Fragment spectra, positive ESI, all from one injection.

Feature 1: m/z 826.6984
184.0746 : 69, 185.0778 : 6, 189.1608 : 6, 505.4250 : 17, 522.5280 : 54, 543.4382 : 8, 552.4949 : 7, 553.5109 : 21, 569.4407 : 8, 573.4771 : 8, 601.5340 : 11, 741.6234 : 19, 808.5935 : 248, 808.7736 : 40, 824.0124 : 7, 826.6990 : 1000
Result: Best ion formula, uncertain: C52H92NO6+. This scan alone may not settle the call. Eluted at 9.5 min.

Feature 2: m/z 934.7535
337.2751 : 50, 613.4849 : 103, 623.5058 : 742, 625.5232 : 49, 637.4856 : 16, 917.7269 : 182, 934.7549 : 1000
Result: Ion C59H100NO7+, likely [M+NH4]+ of C59H96O7; structure open. Likely class: Glycerolipids. (p = 0.89). Eluted at 9.6 min.
Peak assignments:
337.2751 C21H37O3+
613.4849 C39H65O5+
623.5058 C41H67O4+
917.7269 C59H97O7+
934.7549 C59H100NO7+ (precursor)

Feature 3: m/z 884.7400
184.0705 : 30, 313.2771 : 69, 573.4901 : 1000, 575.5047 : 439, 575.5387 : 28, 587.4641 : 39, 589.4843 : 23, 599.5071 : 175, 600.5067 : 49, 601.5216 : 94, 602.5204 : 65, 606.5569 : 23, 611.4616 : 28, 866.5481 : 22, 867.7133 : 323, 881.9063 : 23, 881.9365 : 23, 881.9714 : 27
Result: Best ion formula, uncertain: C55H98NO7+. Eluted at 9.6 min.
Peak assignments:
573.4901 C37H65O4+
575.5047 C37H67O4+
599.5071 C39H67O4+
601.5216 C39H69O4+
867.7133 C55H95O7+

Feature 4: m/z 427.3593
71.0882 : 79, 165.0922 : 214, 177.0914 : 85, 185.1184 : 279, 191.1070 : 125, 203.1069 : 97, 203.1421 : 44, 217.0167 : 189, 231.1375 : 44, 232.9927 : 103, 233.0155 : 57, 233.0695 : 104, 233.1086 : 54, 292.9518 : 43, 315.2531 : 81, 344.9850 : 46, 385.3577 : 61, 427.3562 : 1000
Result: Composition C29H47O2+; not identified further. This scan alone may not settle the call. Eluted at 9.6 min.

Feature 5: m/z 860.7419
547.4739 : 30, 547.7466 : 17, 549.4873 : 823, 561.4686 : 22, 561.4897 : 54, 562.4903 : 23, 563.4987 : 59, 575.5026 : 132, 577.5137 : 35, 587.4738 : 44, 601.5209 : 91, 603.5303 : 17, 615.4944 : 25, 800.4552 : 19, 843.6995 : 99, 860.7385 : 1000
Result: Best ion formula, uncertain: C53H98NO7+. Eluted at 9.7 min.
Peak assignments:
549.4873 C35H65O4+
561.4897 C36H65O4+
575.5026 C37H67O4+
601.5209 C39H69O4+
860.7385 C53H98NO7+ (precursor)

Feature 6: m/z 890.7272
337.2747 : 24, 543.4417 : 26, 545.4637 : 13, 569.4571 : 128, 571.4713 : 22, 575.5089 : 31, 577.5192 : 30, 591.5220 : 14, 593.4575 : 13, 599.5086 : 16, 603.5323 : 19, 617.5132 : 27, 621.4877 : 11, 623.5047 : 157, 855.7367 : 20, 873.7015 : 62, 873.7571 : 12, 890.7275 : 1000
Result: Best ion formula, uncertain: C57H96NO6+. Eluted at 9.7 min.
Peak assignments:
337.2747 C21H37O3+
543.4417 C35H59O4+
569.4571 C37H61O4+
571.4713 C37H63O4+
575.5089 C40H65NO+•
577.5192 C37H69O4+
593.4575 C39H61O4+
617.5132 C39H69O5+
621.4877 C41H65O4+
623.5047 C41H67O4+
873.7015 C57H93O6+
890.7275 C57H96NO6+ (precursor)

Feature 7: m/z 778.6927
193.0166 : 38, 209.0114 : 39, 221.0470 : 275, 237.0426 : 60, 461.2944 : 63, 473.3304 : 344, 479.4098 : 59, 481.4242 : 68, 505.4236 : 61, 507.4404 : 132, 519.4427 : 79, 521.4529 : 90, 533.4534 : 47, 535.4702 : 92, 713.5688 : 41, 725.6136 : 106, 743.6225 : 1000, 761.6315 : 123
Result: Composition C48H92NO6+; not identified further. This scan alone may not settle the call. Eluted at 9.7 min.

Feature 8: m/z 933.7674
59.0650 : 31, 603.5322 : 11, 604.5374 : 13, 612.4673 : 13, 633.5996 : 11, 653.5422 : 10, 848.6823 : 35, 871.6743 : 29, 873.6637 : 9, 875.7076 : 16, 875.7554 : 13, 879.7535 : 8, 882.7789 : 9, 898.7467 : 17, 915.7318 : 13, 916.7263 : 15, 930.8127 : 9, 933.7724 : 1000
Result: Best ion formula, uncertain: C59H101N2O6+. This ion alone may not settle the call. Eluted at 9.8 min.

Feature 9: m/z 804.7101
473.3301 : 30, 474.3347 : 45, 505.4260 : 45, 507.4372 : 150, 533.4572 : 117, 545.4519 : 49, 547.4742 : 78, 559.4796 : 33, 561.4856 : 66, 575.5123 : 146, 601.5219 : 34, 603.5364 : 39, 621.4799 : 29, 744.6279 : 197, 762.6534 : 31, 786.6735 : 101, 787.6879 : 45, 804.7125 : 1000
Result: Composition C50H94NO6+; not identified further. Likely class: Glycerolipids. This scan alone may not settle the call. (p = 0.96). Eluted at 9.8 min.
Peak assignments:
505.4260 C32H57O4+
533.4572 C34H61O4+
547.4742 C35H63O4+
601.5219 C39H69O4+
603.5364 C39H71O4+
744.6279 C47H84O6+•
786.6735 C50H90O6+•
787.6879 C50H91O6+
804.7125 C50H94NO6+ (precursor)

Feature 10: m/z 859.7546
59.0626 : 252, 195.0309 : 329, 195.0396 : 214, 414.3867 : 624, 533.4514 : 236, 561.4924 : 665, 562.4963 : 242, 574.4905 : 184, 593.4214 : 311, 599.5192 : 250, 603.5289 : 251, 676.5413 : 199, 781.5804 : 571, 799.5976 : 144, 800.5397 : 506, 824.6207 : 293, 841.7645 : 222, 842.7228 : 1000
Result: Best ion formula, uncertain: C53H99N2O6+. This ion alone may not settle the call. (p = 0.69). Eluted at 9.8 min.
Peak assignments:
195.0396 C8H7N2O4+
414.3867 C29H50O+•
533.4514 C29H61N2O6+
561.4924 C36H65O4+
599.5192 C38H67N2O3+
603.5289 C34H71N2O6+
676.5413 C40H72N2O6+•
842.7228 C53H96NO6+

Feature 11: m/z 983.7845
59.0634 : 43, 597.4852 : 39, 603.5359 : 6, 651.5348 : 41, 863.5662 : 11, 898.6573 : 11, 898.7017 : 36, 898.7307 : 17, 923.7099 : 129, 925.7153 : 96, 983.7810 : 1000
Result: Best ion formula, uncertain: C63H103N2O6+. This ion alone may not settle the call. (p = 0.56). Eluted at 9.8 min.
Peak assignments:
597.4852 C34H65N2O6+
898.7307 C59H96NO5+
923.7099 C61H95O6+
925.7153 C60H95NO6+•
983.7810 C63H103N2O6+ (precursor)

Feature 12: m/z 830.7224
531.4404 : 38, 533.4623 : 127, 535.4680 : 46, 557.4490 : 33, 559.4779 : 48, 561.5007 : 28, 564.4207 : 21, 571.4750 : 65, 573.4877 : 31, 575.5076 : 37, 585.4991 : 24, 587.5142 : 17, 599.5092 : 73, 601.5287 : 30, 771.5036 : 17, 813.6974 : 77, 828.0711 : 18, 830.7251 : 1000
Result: Composition C52H96NO6+; not identified further. This scan alone may not settle the call. Eluted at 9.8 min.

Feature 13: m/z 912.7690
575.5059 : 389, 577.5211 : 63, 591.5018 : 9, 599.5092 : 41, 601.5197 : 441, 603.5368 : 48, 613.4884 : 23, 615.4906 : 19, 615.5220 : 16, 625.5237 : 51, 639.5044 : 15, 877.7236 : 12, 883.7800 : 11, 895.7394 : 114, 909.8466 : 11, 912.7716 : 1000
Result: Best ion formula, uncertain: C57H102NO7+. Eluted at 9.8 min.
Peak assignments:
575.5059 C37H67O4+
577.5211 C37H69O4+
601.5197 C39H69O4+
603.5368 C39H71O4+
625.5237 C41H69O4+
895.7394 C57H99O7+
912.7716 C57H102NO7+ (precursor)

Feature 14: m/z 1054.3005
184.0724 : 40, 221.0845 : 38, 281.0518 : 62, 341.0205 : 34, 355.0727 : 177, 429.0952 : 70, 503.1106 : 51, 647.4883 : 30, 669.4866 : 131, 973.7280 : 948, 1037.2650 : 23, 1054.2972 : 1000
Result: Reads as siloxane background ion. (p = 0.95). Eluted at 9.9 min.

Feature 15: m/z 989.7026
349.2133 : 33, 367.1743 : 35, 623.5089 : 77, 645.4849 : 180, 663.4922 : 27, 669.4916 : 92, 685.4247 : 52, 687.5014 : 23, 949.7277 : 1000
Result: Best ion formula, uncertain: C63H98KO6+. Eluted at 9.9 min.
Peak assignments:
623.5089 C41H67O4+
669.4916 C45H65O4+
685.4247 C42H62KO5+
949.7277 C63H97O6+

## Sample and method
Species named by the depositors: Homo sapiens/Rattus norvegicus
Sample: method: QTOF positive mode
Study: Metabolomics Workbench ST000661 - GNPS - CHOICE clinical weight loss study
